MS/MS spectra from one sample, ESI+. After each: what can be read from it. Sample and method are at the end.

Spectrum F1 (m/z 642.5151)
strong (>30%): 57.070 [C4H9+] 71.086 [C5H11+] 89.060 [C4H9O2+]
medium (5-30%): 59.050 [C3H7O+] 85.101 [C6H13+] 201.185 [C12H25O2+] 215.102 222.912 229.218 257.109 514.269 606.401
Call: C33H72NO10+; most likely C33H68O10 as [M+NH4]+. No structure assigned. Class: Organooxygen compounds. It comes off at 460 s.
Possible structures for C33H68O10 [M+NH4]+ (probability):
- CCCCCCCCCCCCOCC(C)OCC(C)OCC(C)OCCOCCOCCOCCOCCOCCO (0.15)
- CCCCCCCCCCCCCOCC(C)OCC(C)OCCOCCOCCOCCOCCOCCOCCO (0.06)
- not listed (0.79)

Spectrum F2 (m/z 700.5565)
strong (>30%): 71.086 [C5H11+] 85.101 [C6H13+] 89.060 [C4H9O2+]
medium (5-30%): 57.070 [C4H9+] 59.050 [C3H7O+] 131.047 131.107 [C7H15O2+] 145.163 229.216 [C14H29O2+] 395.060
weak (<5%): 73.065 [C4H9O+] 87.044 [C4H7O2+] 95.902 118.932 305.239
Call: [M+NH4]+ of C36H74O11; a weak lead is CCCCCCCCCCCCCCCCOCCOCCOCCOCCOCCOCCOCCOCCOCCOCCO or something close to it. Class: Organooxygen compounds. It comes off at 476 s.
Possible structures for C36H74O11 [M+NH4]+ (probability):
- CCCCCCCCCCCCOCC(C)OCC(C)OCC(C)OCC(C)OCCOCCOCCOCCOCCOCCO (0.10)
- CCCCCCCCCCCCOCCOCCOCCOCCOCCOCCOCCOCCOCCOCCOCCCC (0.09)
- CCCCCCCCCCCCCCCCOCCOCCOCCOCCOCCOCCOCCOCCOCCOCCO (0.08)
- not listed (0.73)

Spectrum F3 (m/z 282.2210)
strong (>30%): 282.222 [C20H28N+ (precursor)]
medium (5-30%): 134.097 [C9H12N+]
weak (<5%): 163.948 170.034 192.155
Call: C20H28N+; most likely C20H27N as [M+H]+. No structure assigned. It comes off at 487 s.

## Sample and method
Source: Rattus
MS platform: Q Exactive
Preparation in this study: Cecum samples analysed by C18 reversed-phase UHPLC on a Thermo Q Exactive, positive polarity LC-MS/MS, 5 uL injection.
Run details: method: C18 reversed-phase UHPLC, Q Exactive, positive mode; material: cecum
Project: SEED - Rat Cecum
